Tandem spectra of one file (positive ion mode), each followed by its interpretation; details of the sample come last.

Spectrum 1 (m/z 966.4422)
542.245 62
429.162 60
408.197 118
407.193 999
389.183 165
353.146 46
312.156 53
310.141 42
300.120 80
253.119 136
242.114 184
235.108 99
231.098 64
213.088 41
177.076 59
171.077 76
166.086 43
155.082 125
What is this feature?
Small ions: 171.077 C7H11N2O3+, 155.082 C7H11N2O2+. Elutes at 2.7 min.

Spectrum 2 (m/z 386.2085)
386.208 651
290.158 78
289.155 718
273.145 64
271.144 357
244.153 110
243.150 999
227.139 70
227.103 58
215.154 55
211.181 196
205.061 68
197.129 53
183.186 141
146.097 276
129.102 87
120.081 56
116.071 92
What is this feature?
Small ions: 146.097 C10H12N+, 116.071 C5H10NO2+. Elutes at 2.7 min.

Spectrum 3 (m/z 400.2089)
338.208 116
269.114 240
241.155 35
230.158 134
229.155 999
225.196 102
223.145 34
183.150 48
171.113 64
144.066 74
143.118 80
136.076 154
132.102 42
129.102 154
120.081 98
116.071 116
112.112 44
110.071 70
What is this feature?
Likely formula C18H29N3O7 ([M+H]+, ion C18H30N3O7+). A better scan would help confirm this. (p = 0.70). Elutes at 3.0 min.
Peaks:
  338.208 C17H28N3O4+ (CH2O3 lost)
  269.114 C12H17N2O5+
  229.155 C11H21N2O3+
  225.196 C13H25N2O+
  183.150 C10H19N2O+
  171.113 C8H15N2O2+
  144.066 C6H10NO3+
  143.118 C7H15N2O+
  136.076 C8H10NO+
  132.102 C6H14NO2+
  116.071 C5H10NO2+
  112.112 C7H14N+
  110.071 C5H8N3+

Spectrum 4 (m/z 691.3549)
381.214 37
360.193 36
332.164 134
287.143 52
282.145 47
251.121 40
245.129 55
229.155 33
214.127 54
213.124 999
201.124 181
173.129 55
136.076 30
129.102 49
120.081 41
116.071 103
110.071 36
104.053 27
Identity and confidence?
Small ions: 173.129 C8H17N2O2+, 116.071 C5H10NO2+. Elutes at 3.1 min.

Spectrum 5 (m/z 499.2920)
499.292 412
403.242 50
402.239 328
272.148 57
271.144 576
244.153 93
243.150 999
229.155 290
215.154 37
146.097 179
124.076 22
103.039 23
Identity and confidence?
Likely formula C27H38N4O5 ([M+H]+, ion C27H39N4O5+). (p = 0.84). Elutes at 3.7 min.
Peaks:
  499.292 C27H39N4O5+ (precursor)
  402.239 C22H32N3O4+ (C5H7NO lost)
  271.144 C16H19N2O2+
  243.150 C15H19N2O+
  229.155 C11H21N2O3+
  146.097 C10H12N+

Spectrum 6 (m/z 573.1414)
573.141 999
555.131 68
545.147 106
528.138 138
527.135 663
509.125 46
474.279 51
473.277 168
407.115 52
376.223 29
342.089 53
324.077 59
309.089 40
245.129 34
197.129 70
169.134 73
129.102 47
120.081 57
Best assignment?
Losses from the precursor: H2O to 555.131, CO to 545.147, CH2O2 to 527.135. Small ions: 169.134 C9H17N2O+. Elutes at 3.7 min.

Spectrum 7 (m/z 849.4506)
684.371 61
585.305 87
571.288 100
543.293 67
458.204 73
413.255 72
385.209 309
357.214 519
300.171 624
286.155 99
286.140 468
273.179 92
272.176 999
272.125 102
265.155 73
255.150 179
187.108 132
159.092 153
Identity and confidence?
Tentatively CCC(C)C(NC(=O)C(N)Cc1c[nH]c2ccccc12)C(=O)NC(CC(C)C)C(=O)NCC(=O)NC(CC(=O)O)C(=O)NC(C(=O)NC(Cc1ccccc1)C(=O)O)C(C)C or a related isomer (C43H60N8O10, [M+H]+). Likely class: Polypeptides. (p = 0.52). Elutes at 4.6 min.
Peaks:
  684.371 C34H50N7O8+
  571.288 C28H39N6O7+
  300.171 C17H22N3O2+
  286.155 C16H20N3O2+
  286.140 C12H20N3O5+
  272.176 C16H22N3O+
  265.155 C14H21N2O3+
  255.150 C16H19N2O+
  187.108 C8H15N2O3+
  159.092 C10H11N2+

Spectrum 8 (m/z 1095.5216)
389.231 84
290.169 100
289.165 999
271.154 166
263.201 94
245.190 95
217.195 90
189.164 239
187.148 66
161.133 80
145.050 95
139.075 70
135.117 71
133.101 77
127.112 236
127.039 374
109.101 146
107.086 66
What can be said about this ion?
Tentative composition C51H83O25+. (p = 0.84). Elutes at 6.8 min.
Peaks:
  389.231 C23H33O5+
  289.165 C14H25O6+
  271.154 C14H23O5+
  263.201 C17H27O2+
  245.190 C17H25O+
  217.195 C16H25+
  189.164 C14H21+
  187.148 C14H19+
  161.133 C12H17+
  145.050 C6H9O4+
  139.075 C8H11O2+
  135.117 C10H15+
  133.101 C10H13+
  127.112 C8H15O+
  127.039 C6H7O3+
  109.101 C8H13+
  107.086 C8H11+

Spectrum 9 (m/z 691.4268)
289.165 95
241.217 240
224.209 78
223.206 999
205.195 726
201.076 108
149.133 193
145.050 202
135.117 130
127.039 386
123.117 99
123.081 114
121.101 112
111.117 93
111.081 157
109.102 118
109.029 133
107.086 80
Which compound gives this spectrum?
Small ions: 149.133 C11H17+, 145.050 C6H9O4+, 135.117 C10H15+, 127.039 C6H7O3+, 123.117 C9H15+, 123.081 C8H11O+, 121.101 C9H13+, 111.117 C8H15+, 111.081 C7H11O+, 109.102 C8H13+, 109.029 C6H5O2+, 107.086 C8H11+. Elutes at 7.2 min.

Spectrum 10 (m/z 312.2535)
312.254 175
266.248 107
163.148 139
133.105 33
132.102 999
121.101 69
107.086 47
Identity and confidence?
Tentatively the lipid FA 12:1 amide of leucine (C18H33NO3, [M+H]+). (p = 0.67). Elutes at 7.4 min.
Peaks:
  312.254 C18H34NO3+ (precursor)
  266.248 C17H32NO+ (CH2O2 lost)
  163.148 C12H19+
  132.102 C6H14NO2+
  121.101 C9H13+
  107.086 C8H11+

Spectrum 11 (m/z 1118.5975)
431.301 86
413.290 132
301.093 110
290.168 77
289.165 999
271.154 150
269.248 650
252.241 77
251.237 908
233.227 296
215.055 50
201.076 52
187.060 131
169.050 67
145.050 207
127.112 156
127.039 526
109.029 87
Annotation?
Small ions: 145.050 C6H9O4+, 127.112 C8H15O+, 127.039 C6H7O3+, 109.029 C6H5O2+. Elutes at 7.5 min.

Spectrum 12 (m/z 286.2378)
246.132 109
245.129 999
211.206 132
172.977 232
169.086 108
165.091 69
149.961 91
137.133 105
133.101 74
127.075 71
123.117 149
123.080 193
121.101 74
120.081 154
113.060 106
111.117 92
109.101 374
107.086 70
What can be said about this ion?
Tentative composition C16H32NO3+. Elutes at 7.5 min.

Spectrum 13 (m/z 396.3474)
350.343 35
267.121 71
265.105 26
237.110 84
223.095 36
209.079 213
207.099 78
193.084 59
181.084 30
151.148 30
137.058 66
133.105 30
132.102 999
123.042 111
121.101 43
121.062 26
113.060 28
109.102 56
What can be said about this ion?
Likely formula C24H45NO3 ([M+H]+, ion C24H46NO3+). Likely class: Carboxylic acids and derivatives. (p = 0.83). Elutes at 8.5 min.
Peaks:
  132.102 C6H14NO2+
  121.101 C9H13+
  109.102 C8H13+

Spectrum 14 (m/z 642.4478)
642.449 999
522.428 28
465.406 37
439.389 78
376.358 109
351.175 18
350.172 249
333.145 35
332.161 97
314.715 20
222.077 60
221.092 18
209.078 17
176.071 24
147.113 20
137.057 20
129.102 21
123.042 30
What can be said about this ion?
Tentative composition C37H60N3O6+. (p = 0.82). Elutes at 9.0 min.
Peaks:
  642.449 C37H60N3O6+ (precursor)
  465.406 C28H53N2O3+
  439.389 C26H51N2O3+
  376.358 C25H46NO+
  350.172 C17H24N3O5+
  333.145 C17H21N2O5+
  332.161 C17H22N3O4+
  222.077 C11H12NO4+
  221.092 C11H13N2O3+
  176.071 C10H10NO2+
  147.113 C6H15N2O2+

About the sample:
Organism: Mycobacterium sp. BK086
Instrument: Q Exactive
Study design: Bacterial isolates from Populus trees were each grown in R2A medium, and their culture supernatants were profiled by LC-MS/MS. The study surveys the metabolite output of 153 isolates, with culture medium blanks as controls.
Extract: methanol-water (1:1)
Material: culture supernatant
Medium: R2A
Strain: Mycobacterium sp. BK086
Method: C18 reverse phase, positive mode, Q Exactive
Project: Populus trees 153 microbial isolates
Repository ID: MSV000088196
